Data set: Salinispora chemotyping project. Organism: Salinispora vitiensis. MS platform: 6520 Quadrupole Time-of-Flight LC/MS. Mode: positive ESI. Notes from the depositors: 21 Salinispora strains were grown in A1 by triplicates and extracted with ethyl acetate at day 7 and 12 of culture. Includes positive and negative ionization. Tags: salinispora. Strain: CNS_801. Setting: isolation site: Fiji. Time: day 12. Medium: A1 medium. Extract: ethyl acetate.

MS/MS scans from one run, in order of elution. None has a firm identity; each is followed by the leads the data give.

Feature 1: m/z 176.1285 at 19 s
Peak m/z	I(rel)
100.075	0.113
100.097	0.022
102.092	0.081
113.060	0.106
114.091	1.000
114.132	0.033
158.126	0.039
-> Likely formula C8H17NO3 ([M+H]+, ion C8H18NO3+). This scan alone may not settle the call.
Chance of each structure for C8H17NO3 [M+H]+: Desosamine, CC(O)CC(C(O)C=O)N(C)C 0.39; 1-(2-hydroxyethyl)-2-(hydroxymethyl)piperidin-4-ol, OCCN1CCC(O)CC1CO 0.03; something else 0.58

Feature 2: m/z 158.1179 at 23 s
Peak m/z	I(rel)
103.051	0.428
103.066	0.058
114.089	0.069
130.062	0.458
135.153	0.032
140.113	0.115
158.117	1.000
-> Ion formula probably C8H16NO2+. Some main peaks are unassigned, so the spectrum may be mixed.

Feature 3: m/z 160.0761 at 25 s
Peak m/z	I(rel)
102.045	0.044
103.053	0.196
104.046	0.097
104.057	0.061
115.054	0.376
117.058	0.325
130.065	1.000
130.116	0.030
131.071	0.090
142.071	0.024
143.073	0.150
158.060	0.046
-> Neutral losses: CH2O to 130.065, CH3NO to 115.054. Likely formula C10H9NO ([M+H]+, ion C10H10NO+).

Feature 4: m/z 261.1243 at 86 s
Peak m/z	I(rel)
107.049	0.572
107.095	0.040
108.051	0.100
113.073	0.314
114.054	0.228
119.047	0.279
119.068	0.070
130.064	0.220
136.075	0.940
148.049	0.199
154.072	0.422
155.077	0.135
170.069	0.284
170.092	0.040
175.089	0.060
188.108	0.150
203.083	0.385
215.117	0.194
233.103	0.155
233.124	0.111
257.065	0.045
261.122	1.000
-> Neutral losses: CH2O2 to 215.117. Assigned ions: 136.075 C8H10NO+, 107.049 C7H7O+. Likely cyclo(tyrosyl-prolyl), O=C1NC(Cc2ccc(O)cc2)C(=O)N2CCCC12 or a close isomer (C14H16N2O3, [M+H]+). Likely class: Carboxylic acids and derivatives.
Chance of each structure for C14H16N2O3 [M+H]+: cyclo(tyrosyl-prolyl), O=C1NC(Cc2ccc(O)cc2)C(=O)N2CCCC12 0.35; something else 0.65

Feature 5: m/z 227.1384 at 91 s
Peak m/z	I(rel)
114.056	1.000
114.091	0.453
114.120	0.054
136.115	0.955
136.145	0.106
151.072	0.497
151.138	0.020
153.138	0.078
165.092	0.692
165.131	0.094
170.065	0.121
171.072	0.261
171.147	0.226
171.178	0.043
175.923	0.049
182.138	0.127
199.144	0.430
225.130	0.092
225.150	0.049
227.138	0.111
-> The ion is C11H19N2O3+. This scan alone may not settle the call.

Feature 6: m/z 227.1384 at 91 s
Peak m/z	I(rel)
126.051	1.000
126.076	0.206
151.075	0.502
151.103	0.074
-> Ion formula probably C11H19N2O3+. This scan alone may not settle the call. Some main peaks are unassigned, so the spectrum may be mixed.

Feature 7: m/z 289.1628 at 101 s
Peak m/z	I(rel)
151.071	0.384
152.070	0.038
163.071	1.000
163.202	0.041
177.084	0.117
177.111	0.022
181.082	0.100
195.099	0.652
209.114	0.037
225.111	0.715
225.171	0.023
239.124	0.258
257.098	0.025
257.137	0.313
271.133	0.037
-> Neutral losses: CH4O to 257.137. Assigned ions: 257.137 C9H17N6O3+, 239.124 C9H15N6O2+, 195.099 C7H11N6O+, 163.071 C5H11N2O4+. Likely formula C10H20N6O4 ([M+H]+, ion C10H21N6O4+). Likely class: Organooxygen compounds.
Chance of each structure for C10H20N6O4 [M+H]+: COCNc1nc(NCOC)nc(N(CO)COC)n1 0.33; COCN(CO)c1nc(N)nc(N(COC)COC)n1 0.23; something else 0.44

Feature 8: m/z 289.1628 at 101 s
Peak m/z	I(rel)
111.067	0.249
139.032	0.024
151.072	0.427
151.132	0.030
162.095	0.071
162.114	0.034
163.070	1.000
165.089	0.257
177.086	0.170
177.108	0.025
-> Likely formula C10H20N6O4 ([M+H]+, ion C10H21N6O4+). Likely class: Organooxygen compounds. This scan alone may not settle the call.
Chance of each structure for C10H20N6O4 [M+H]+: COCNc1nc(NCOC)nc(N(CO)COC)n1 0.24; COCN(CO)c1nc(N)nc(N(COC)COC)n1 0.16; something else 0.60
